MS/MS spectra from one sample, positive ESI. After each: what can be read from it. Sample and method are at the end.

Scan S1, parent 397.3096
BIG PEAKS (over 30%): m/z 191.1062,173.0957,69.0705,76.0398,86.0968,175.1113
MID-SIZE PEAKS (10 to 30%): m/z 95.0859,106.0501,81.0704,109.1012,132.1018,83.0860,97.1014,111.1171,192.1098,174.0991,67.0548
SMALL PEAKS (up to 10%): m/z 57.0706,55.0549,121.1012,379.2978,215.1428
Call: By mass alone: 106.0501 C3H8NO3+, 95.0859 C7H11+, 86.0968 C5H12N+, 76.0398 C2H6NO2+, 69.0705 C5H9+. Often a marker: 86.0968 (leucine or isoleucine immonium); isomers are possible. Observed at 1137 s.

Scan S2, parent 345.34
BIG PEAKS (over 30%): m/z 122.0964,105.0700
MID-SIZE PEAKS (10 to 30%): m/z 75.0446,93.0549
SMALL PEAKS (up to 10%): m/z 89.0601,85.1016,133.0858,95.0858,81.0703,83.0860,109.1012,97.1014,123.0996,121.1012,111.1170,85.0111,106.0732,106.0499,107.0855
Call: By mass alone: 122.0964 C8H12N+, 105.0700 C8H9+, 93.0549 C3H9O3+, 89.0601 C4H9O2+, 75.0446 C3H7O2+. Observed at 1138 s.

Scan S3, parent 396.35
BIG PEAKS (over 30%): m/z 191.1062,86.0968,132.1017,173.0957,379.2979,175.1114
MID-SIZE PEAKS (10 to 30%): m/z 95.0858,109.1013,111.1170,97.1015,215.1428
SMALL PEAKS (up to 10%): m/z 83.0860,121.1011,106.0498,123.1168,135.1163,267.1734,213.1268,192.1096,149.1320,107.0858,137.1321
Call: By mass alone: 111.1170 C8H15+, 109.1013 C8H13+, 97.1015 C7H13+, 95.0858 C7H11+, 86.0968 C5H12N+. Often a marker: 86.0968 (leucine or isoleucine immonium); isomers are possible. Observed at 1139 s.

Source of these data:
Species: Nostoc punctiforme
Acquired on: Q Exactive
Preparation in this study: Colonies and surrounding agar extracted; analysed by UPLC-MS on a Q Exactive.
Strain: ATCC 29133 (PCC 73102)
Extract: colony and surrounding agar
Genotype: wild type
Medium: BG11 agar (with nitrogen)
Study: Nostoc punctiforme ATCC 29133
MassIVE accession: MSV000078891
